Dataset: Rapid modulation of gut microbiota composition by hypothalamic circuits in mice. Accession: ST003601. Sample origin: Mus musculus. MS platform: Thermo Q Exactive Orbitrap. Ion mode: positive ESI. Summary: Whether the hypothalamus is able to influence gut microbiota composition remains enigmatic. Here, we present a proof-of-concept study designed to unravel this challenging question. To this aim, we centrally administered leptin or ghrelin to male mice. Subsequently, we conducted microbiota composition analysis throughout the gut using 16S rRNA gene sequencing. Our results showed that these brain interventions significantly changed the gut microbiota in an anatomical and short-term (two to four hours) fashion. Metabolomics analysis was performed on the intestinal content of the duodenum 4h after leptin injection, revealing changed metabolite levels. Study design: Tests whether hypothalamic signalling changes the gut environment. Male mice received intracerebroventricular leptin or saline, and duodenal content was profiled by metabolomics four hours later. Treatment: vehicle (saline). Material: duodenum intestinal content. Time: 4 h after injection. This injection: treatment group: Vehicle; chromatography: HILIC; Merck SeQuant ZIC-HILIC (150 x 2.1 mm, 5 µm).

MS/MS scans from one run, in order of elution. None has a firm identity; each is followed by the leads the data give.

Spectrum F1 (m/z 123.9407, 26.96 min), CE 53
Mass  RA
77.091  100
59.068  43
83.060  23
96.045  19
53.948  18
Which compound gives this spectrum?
No formula scored well. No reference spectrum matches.

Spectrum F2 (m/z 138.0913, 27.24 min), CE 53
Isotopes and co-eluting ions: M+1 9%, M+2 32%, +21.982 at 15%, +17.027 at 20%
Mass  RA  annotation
121.065  100  C8H9O+ loss of NH3
138.092  52  C8H12NO+ precursor
92.003  31
95.049  26  C6H7O+ loss of C2H5N
81.109  19
70.000  19
85.869  17
What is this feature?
Ion formula C8H12NO+; adduct and structure open. A better scan would help confirm this.

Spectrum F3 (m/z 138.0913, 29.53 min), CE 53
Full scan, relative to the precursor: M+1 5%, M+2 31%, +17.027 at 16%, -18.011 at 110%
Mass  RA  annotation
121.065  100  C8H9O+ loss of NH3
138.092  92  C8H12NO+ precursor
60.893  29
What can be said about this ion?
Ion formula C8H12NO+; adduct and structure open. A better scan would help confirm this.

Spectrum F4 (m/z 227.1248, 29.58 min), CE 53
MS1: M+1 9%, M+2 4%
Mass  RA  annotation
114.066  100  C4H8N3O+
92.002  13
118.957  8
208.107  7
76.988  5
Annotation?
Best ion formula, uncertain: C8H15N6O2+. This ion alone may not settle the call.

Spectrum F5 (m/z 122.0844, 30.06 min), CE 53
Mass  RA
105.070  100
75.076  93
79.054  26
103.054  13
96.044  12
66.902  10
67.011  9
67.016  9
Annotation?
By mass alone: 79.054 C6H7+. No formula scored well. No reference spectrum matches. The spectrum may be mixed.

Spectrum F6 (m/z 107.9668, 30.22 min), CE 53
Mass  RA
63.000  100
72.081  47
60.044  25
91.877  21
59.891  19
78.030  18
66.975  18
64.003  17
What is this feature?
No formula scored well. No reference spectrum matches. The spectrum may be mixed.

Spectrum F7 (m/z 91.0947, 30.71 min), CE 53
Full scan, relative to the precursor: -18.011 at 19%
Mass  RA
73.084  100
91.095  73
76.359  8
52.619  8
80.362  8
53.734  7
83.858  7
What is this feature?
Ion formula C4H12NO+; adduct and structure open. What was isolated is the M+1 isotope of that ion.

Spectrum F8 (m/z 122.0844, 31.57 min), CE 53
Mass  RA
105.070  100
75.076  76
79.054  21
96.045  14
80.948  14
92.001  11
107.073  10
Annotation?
By mass alone: 79.054 C6H7+. No formula scored well. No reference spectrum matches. The spectrum may be mixed.

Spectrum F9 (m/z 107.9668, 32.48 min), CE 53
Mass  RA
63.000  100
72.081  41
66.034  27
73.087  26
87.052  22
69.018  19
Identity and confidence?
No formula scored well. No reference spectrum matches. The spectrum may be mixed.

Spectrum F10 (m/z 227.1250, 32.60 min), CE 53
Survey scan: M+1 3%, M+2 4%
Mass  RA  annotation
114.066  100  C4H8N3O+
124.658  6
119.660  6
209.394  6
182.818  5
74.387  5
56.258  5
Best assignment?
Ion formula C8H15N6O2+; adduct and structure open. A better scan would help confirm this.
